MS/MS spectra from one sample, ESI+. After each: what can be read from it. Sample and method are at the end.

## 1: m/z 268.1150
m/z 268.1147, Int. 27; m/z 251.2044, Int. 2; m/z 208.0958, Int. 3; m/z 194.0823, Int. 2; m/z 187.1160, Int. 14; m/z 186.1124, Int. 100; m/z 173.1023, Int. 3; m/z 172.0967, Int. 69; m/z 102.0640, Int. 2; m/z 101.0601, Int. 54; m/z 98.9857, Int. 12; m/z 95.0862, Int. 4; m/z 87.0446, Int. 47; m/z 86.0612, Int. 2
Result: C11H19NNaO5+; most likely C11H19NO5 as [M+Na]+. No structure assigned. Class: Carboxylic acids and derivatives. This ion alone may not settle the call. Observed at 405 s.
Peak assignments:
- 268.1147 = C11H19NNaO5+ (precursor)
- 186.1124 = C9H16NO3+ loss of C2H3NaO2
- 172.0967 = C8H14NO3+ loss of C3H5NaO2
- 101.0601 = C5H9O2+ loss of C6H10NNaO3
- 95.0862 = C7H11+ loss of C4H8NNaO5
- 87.0446 = C4H7O2+ loss of C7H12NNaO3

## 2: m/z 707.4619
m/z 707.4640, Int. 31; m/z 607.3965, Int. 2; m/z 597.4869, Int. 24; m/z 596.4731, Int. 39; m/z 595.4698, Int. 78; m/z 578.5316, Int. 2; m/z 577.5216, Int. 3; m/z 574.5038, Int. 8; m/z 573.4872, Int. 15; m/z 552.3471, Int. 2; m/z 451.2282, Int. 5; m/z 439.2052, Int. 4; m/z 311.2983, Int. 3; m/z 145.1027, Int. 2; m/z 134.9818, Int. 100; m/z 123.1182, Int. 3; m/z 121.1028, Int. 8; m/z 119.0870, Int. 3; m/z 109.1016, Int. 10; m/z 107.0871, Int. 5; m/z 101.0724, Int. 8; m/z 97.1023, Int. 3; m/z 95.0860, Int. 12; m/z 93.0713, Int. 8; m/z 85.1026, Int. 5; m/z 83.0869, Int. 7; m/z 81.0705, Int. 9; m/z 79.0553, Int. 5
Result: C38H69NaO8P+; most likely C38H69O8P as [M+Na]+. No structure assigned. Class: Glycerophospholipids. This scan alone may not settle the call. Observed at 416 s.
Candidates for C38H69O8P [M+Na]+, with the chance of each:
- CCC=CCC=CCC=CCCCCCCCC(=O)OC(COC(=O)CCCCCCCCCCCCCCC)COP(=O)(O)OC 0.16
- CCC=CCC=CCC=CCCCCCCCCCC(=O)OC(COC(=O)CCCCCCCCCCCCC)COP(=O)(O)OC 0.09
- CCCCC=CCC=CCCCCCCCC(=O)OC(COC(=O)CCCCCCCC=CCCCCCCC)COP(=O)(O)OC 0.04
- none of these 0.71
Peak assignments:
- 707.4640 = C38H69NaO8P+ (precursor)
- 597.4869 = C37H66NaO4+ loss of CH3O4P
- 134.9818 = CH5NaO4P+
- 109.1016 = C8H13+
- 95.0860 = C7H11+
- 81.0705 = C6H9+
- 79.0553 = C6H7+

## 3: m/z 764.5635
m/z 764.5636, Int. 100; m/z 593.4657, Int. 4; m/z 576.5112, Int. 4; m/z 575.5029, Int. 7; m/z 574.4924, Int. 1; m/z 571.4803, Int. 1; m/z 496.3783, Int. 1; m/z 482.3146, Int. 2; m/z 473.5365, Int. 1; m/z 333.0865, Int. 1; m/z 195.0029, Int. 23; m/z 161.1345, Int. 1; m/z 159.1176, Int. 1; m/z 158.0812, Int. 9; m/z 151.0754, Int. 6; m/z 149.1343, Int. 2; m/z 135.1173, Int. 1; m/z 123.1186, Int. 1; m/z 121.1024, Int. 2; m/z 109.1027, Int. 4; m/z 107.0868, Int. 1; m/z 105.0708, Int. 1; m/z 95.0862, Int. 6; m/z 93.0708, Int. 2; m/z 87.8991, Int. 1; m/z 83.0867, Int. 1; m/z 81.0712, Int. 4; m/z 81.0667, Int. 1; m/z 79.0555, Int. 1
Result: Ion formula C42H79NNaO9+; adduct and structure open. Class: Sphingolipids. This ion alone may not settle the call. Observed at 415 s.
Peak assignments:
- 764.5636 = C42H79NNaO9+ (precursor)
- 158.0812 = C7H12NO3+
- 151.0754 = C9H11O2+
- 121.1024 = C9H13+
- 105.0708 = C8H9+
- 95.0862 = C7H11+
- 93.0708 = C7H9+
- 83.0867 = C6H11+

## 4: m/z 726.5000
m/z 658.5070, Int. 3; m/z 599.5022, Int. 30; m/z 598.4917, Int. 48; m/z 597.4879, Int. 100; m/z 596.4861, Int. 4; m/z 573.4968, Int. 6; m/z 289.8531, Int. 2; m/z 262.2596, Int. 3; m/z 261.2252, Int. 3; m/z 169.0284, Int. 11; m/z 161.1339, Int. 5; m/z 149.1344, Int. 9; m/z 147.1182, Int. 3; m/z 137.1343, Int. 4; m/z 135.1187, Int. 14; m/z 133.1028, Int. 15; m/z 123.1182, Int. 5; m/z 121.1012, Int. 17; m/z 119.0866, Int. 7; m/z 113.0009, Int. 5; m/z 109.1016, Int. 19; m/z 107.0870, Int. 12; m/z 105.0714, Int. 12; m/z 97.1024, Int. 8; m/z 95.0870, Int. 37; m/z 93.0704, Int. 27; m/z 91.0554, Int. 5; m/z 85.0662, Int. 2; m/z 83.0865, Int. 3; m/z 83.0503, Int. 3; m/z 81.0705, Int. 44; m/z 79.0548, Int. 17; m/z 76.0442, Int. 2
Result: Fragments with one fitting formula: 121.1012 C9H13+, 109.1016 C8H13+, 93.0704 C7H9+, 81.0705 C6H9+, 79.0548 C6H7+. Observed at 415 s.

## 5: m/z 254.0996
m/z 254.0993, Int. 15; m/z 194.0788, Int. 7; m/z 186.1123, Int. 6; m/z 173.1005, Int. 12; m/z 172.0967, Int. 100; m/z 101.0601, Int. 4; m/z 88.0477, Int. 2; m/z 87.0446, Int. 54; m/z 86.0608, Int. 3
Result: Tentatively 2-[acetyl(2-acetyloxyethyl)amino]ethyl acetate, CC(=O)OCCN(CCOC(C)=O)C(C)=O (C10H17NO5, [M+Na]+). Class: Carboxylic acids and derivatives. Observed at 413 s.
Candidates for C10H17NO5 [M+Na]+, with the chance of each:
- 2-[acetyl(2-acetyloxyethyl)amino]ethyl acetate, CC(=O)OCCN(CCOC(C)=O)C(C)=O 0.65
- none of these 0.35
Peak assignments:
- 254.0993 = C10H17NNaO5+ (precursor)
- 194.0788 = C8H13NNaO3+ loss of C2H4O2
- 186.1123 = C9H16NO3+ loss of CHNaO2
- 172.0967 = C8H14NO3+ loss of C2H3NaO2
- 101.0601 = C5H9O2+ loss of C5H8NNaO3
- 87.0446 = C4H7O2+ loss of C6H10NNaO3

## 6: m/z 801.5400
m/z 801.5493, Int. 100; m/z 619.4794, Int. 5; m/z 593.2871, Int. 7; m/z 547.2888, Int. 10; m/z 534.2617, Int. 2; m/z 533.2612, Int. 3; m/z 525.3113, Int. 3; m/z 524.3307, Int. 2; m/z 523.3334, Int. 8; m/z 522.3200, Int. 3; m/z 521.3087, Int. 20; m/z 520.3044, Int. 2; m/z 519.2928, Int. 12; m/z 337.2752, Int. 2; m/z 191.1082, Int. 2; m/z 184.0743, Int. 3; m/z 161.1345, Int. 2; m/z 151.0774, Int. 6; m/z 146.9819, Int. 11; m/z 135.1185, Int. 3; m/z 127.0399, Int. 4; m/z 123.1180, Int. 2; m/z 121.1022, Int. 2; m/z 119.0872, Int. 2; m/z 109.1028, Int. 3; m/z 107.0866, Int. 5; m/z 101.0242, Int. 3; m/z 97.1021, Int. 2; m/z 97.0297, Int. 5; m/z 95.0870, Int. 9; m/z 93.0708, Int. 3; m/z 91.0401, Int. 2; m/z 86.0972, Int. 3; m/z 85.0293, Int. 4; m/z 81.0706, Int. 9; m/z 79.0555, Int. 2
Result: Fragments with one fitting formula: 127.0399 C6H7O3+, 101.0242 C4H5O3+, 86.0972 C5H12N+, 85.0293 C4H5O2+, 81.0706 C6H9+. Observed at 414 s.

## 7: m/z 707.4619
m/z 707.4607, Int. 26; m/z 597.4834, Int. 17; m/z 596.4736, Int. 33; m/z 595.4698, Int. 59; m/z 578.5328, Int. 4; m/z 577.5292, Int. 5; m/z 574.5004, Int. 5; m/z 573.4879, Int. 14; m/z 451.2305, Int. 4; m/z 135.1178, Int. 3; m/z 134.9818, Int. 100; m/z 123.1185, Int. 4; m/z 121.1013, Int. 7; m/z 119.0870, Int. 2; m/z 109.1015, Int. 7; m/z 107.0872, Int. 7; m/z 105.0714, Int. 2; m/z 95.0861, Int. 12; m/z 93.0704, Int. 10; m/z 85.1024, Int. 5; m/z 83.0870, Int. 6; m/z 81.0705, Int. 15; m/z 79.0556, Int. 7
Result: Tentatively CCC=CCC=CCC=CCCCCCCCC(=O)OC(COC(=O)CCCCCCCCCCCCCCC)COP(=O)(O)OC or a related isomer (C38H69O8P, [M+Na]+). Class: Glycerophospholipids. This ion alone may not settle the call. Observed at 404 s.
Peak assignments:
- 707.4607 = C38H69NaO8P+ (precursor)
- 134.9818 = CH5NaO4P+
- 121.1013 = C9H13+
- 109.1015 = C8H13+
- 95.0861 = C7H11+
- 93.0704 = C7H9+
- 81.0705 = C6H9+

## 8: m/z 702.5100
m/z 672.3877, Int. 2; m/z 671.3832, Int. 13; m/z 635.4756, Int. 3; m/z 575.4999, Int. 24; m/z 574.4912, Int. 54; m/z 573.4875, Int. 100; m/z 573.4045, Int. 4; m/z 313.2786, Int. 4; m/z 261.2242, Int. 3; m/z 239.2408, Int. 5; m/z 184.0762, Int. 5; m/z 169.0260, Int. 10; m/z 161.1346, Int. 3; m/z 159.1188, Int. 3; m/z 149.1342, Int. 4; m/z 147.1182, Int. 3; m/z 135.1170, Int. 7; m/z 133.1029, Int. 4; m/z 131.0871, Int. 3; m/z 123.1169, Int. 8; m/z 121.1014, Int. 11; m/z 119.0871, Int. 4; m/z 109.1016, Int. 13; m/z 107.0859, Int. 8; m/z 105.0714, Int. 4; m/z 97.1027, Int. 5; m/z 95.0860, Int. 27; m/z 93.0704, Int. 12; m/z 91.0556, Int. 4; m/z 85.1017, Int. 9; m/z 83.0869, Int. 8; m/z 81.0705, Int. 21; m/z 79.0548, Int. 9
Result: Tentative composition C38H73NO8P+. Observed at 406 s.
Candidates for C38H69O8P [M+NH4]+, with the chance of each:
- CCC=CCC=CCC=CCCCCCCCC(=O)OC(COC(=O)CCCCCCCCCCCCCCC)COP(=O)(O)OC 0.13
- none of these 0.87
Peak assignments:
- 573.4875 = C37H65O4+ loss of CH8NO4P
- 184.0762 = C12H10NO+
- 169.0260 = C4H10O5P+
- 135.1170 = C10H15+
- 123.1169 = C9H15+
- 121.1014 = C9H13+
- 109.1016 = C8H13+
- 107.0859 = C8H11+
- 95.0860 = C7H11+
- 93.0704 = C7H9+
- 85.1017 = C6H13+
- 81.0705 = C6H9+
- 79.0548 = C6H7+

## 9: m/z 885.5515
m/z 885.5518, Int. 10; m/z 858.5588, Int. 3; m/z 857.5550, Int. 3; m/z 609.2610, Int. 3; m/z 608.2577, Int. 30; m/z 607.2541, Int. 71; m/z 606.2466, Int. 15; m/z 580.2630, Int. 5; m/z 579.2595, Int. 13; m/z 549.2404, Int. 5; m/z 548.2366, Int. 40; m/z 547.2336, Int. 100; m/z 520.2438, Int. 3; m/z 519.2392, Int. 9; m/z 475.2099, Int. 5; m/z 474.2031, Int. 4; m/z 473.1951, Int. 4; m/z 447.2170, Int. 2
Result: C55H73N4O6+; most likely C55H72N4O6 as [M+H]+. No structure assigned. Class: Tetrapyrroles and derivatives. Observed at 413 s.
Candidates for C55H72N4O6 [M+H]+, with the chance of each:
- C=CC1=C(C)C2=NC1=CC1=NC(=C(CC)C1=CO)C=c1[nH]c3c(c1C)C(=O)C(C(=O)OC)C=3C1=NC(=C2)C(C)C1CCC(=O)OCC=C(C)CCCC(C)CCCC(C)CCCC(C)C 0.30
- C=CC1=C(C)C2=NC1=CC1=NC(=CC3=NC4=C(C5=NC(=C2)C(C)C5CCC(=O)OCC=C(C)CCCC(C)CCCC(C)CCCC(C)C)C(O)(C(=O)OC)C(=O)C4=C3C)C(CC)=C1C 0.07
- C=CC1=C2C=C3N=C(C=c4[nH]c5c(c4C)C(=O)C(C(=O)OC)C=5C4=NC(=CC(=N2)C1=CO)C(C)C4CCC(=O)OCC=C(C)CCCC(C)CCCC(C)CCCC(C)C)C(CC)=C3C 0.04
- none of these 0.59
Peak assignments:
- 885.5518 = C55H73N4O6+ (precursor)
- 607.2541 = C35H35N4O6+
- 606.2466 = C35H34N4O6+•
- 579.2595 = C34H35N4O5+
- 547.2336 = C33H31N4O4+
- 519.2392 = C32H31N4O3+
- 474.2031 = C27H28N3O5+

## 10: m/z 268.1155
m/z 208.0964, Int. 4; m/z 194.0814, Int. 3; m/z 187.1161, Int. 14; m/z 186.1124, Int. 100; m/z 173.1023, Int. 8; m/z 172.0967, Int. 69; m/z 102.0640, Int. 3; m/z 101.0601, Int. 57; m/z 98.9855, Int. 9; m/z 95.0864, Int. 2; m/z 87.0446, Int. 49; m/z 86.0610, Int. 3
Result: C11H19NNaO5+; most likely C11H19NO5 as [M+Na]+. No structure assigned. Class: Carboxylic acids and derivatives. This ion alone may not settle the call. Observed at 417 s.
Peak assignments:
- 186.1124 = C9H16NO3+ loss of C2H3NaO2
- 172.0967 = C8H14NO3+ loss of C3H5NaO2
- 101.0601 = C5H9O2+ loss of C6H10NNaO3
- 87.0446 = C4H7O2+ loss of C7H12NNaO3

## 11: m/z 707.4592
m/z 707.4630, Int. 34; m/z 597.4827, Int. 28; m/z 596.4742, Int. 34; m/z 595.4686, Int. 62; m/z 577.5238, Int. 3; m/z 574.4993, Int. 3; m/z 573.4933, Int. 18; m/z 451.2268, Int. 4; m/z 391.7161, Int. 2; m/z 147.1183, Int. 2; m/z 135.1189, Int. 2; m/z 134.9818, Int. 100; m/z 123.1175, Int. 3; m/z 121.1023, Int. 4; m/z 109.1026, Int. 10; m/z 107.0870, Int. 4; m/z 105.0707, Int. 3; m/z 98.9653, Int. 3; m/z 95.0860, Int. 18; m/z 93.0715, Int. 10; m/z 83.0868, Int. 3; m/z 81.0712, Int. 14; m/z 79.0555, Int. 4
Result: Tentative composition C38H69NaO8P+. This scan alone may not settle the call. Observed at 410 s.
Candidates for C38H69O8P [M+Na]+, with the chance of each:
- CCC=CCC=CCC=CCCCCCCCC(=O)OC(COC(=O)CCCCCCCCCCCCCCC)COP(=O)(O)OC 0.10
- CCC=CCC=CCC=CCCCCCCCCCC(=O)OC(COC(=O)CCCCCCCCCCCCC)COP(=O)(O)OC 0.06
- none of these 0.84
Peak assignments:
- 707.4630 = C38H69NaO8P+ (precursor)
- 134.9818 = CH5NaO4P+
- 95.0860 = C7H11+

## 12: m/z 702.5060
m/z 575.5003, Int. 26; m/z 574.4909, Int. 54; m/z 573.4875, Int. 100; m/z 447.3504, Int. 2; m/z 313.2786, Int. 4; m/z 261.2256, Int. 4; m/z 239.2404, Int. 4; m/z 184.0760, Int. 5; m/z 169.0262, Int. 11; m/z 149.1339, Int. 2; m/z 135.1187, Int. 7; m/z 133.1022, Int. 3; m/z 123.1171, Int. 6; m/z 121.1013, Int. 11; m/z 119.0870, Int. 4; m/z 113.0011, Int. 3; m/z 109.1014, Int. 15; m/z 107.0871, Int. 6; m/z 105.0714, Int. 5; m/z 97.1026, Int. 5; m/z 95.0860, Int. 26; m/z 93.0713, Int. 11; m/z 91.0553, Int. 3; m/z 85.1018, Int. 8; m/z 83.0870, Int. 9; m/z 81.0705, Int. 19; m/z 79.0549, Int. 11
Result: Tentative composition C38H73NO8P+. Observed at 412 s.
Peak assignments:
- 573.4875 = C37H65O4+ loss of CH8NO4P
- 184.0760 = C12H10NO+
- 169.0262 = C4H10O5P+
- 123.1171 = C9H15+
- 121.1013 = C9H13+
- 109.1014 = C8H13+
- 95.0860 = C7H11+
- 85.1018 = C6H13+
- 81.0705 = C6H9+
- 79.0549 = C6H7+

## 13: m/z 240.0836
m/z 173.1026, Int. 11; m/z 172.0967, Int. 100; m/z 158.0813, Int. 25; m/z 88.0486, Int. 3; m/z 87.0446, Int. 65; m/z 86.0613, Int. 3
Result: C9H15NNaO5+; most likely C9H15NO5 as [M+Na]+. No structure assigned. This ion alone may not settle the call. Observed at 414 s.
Peak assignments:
- 172.0967 = C8H14NO3+ loss of CHNaO2
- 158.0813 = C7H12NO3+ loss of C2H3NaO2
- 87.0446 = C4H7O2+ loss of C5H8NNaO3

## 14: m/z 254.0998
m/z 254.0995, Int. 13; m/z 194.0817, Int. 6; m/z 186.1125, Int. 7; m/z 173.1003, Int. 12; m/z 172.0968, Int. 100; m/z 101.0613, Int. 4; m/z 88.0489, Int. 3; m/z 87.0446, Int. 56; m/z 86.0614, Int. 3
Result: Tentatively 2-[acetyl(2-acetyloxyethyl)amino]ethyl acetate, CC(=O)OCCN(CCOC(C)=O)C(C)=O (C10H17NO5, [M+Na]+). Class: Carboxylic acids and derivatives. Observed at 408 s.
Candidates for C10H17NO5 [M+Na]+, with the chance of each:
- 2-[acetyl(2-acetyloxyethyl)amino]ethyl acetate, CC(=O)OCCN(CCOC(C)=O)C(C)=O 0.65
- none of these 0.35
Peak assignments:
- 254.0995 = C10H17NNaO5+ (precursor)
- 194.0817 = C10H12NO3+ loss of H5NaO2
- 186.1125 = C9H16NO3+ loss of CHNaO2
- 172.0968 = C8H14NO3+ loss of C2H3NaO2
- 87.0446 = C4H7O2+ loss of C6H10NNaO3

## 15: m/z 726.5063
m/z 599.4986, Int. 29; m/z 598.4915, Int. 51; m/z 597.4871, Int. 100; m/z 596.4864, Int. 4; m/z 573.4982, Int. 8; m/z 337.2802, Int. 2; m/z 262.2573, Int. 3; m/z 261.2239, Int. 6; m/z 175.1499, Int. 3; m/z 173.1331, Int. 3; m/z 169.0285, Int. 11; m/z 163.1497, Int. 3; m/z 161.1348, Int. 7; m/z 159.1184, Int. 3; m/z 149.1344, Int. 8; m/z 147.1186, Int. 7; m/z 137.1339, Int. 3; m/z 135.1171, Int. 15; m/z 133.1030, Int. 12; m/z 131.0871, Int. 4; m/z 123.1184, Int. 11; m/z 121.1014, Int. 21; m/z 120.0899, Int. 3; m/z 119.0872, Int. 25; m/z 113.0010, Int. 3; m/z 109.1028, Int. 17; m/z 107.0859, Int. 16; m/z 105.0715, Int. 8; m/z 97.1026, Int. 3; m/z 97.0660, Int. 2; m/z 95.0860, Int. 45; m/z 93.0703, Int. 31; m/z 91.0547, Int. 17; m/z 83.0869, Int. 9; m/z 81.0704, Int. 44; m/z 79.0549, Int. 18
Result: Ion formula C40H73NO8P+; adduct and structure open. Class: Glycerophospholipids. Observed at 405 s.
Peak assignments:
- 135.1171 = C10H15+
- 121.1014 = C9H13+
- 107.0859 = C8H11+
- 95.0860 = C7H11+
- 93.0703 = C7H9+
- 91.0547 = C7H7+
- 81.0704 = C6H9+
- 79.0549 = C6H7+

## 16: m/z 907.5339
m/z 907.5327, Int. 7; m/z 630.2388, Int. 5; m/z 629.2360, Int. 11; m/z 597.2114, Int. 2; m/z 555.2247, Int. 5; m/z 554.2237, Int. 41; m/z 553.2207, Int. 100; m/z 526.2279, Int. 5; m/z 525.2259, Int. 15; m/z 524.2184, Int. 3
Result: Tentative composition C55H72N4NaO6+. Observed at 410 s.
Candidates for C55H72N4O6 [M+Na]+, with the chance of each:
- Pheophytin-b, C=Cc1c(C)c2cc3nc(c4c5[nH]c(cc6nc(cc1[nH]2)C(C=O)=C6CC)c(C)c5C(=O)C4C(=O)OC)C(CCC(=O)OCC=C(C)CCCC(C)CCCC(C)CCCC(C)C)C3C 0.13
- none of these 0.87
Peak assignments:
- 907.5327 = C55H72N4NaO6+ (precursor)
- 629.2360 = C35H34N4NaO6+
- 553.2207 = C33H30N4NaO3+

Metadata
Source: Zea mays
Acquired on: Q-Exactive
Method: Q-Exactive LC-MS/MS
Health: healthy
Title: 3D-Maize I
MassIVE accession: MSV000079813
